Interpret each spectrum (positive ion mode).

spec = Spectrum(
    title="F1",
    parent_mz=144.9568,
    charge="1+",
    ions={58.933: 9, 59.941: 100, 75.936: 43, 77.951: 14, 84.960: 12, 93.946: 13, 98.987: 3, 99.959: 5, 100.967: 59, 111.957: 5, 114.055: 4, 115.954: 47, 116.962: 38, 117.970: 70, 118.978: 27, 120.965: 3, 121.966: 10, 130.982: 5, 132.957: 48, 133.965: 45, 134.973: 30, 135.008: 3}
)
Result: Reads as inorganic or metal-containing ion. (p = 0.80).

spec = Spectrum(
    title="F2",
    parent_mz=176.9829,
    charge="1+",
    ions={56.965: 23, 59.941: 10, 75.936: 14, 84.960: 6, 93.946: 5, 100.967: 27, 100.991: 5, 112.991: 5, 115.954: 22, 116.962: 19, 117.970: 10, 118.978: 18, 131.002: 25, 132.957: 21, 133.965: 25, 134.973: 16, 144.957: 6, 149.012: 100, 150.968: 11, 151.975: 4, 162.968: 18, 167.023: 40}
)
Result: Reads as inorganic or metal-containing ion. (p = 0.80).

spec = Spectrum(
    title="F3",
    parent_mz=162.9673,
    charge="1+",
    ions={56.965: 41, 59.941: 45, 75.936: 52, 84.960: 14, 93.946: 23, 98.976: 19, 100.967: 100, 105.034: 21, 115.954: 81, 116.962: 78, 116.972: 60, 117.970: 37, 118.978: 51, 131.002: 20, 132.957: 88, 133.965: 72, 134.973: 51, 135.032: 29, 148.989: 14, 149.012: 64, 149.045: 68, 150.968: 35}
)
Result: Reads as inorganic or metal-containing ion. (p = 0.80).

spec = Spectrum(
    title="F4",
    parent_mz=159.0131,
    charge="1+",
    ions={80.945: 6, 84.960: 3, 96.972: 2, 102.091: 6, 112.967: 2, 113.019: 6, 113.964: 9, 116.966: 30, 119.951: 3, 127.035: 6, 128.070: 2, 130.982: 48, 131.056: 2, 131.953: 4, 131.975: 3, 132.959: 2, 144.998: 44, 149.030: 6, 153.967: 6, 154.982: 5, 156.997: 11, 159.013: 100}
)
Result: Reads as inorganic or metal-containing ion. (p = 0.80).

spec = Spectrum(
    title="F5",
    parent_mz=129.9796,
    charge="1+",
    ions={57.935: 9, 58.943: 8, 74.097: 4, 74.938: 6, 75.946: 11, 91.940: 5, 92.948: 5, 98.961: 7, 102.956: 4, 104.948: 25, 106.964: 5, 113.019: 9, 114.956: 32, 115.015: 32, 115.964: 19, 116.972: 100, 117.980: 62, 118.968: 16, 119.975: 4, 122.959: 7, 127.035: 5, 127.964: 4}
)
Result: Reads as inorganic or metal-containing ion. (p = 0.80).

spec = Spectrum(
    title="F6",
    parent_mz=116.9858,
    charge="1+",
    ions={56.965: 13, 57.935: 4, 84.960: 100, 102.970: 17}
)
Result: Reads as inorganic or metal-containing ion. (p = 0.80).

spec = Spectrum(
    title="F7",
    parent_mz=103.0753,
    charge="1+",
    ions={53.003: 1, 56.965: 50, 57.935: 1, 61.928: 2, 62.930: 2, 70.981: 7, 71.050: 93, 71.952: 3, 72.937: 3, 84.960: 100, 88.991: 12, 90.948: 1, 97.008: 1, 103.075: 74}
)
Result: Ion C5H11O2+, likely [M+H]+ of C5H10O2; structure open.

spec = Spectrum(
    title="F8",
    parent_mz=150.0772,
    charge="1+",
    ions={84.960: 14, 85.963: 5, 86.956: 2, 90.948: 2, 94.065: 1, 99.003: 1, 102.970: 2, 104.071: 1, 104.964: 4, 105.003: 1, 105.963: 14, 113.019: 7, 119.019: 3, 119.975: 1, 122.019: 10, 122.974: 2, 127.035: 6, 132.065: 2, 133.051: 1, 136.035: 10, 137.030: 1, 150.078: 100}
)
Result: Tentative composition C6H8N5+. This spectrum alone may not be enough to confirm it.

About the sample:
Mass spectrometer: Q Exactive
Preparation in this study: Chemical standards in a well plate, analysed on a Q Exactive in positive mode.
Run type: standard
Method: Q Exactive, positive mode
Data set: MSMS-Chooser - GNPS00001
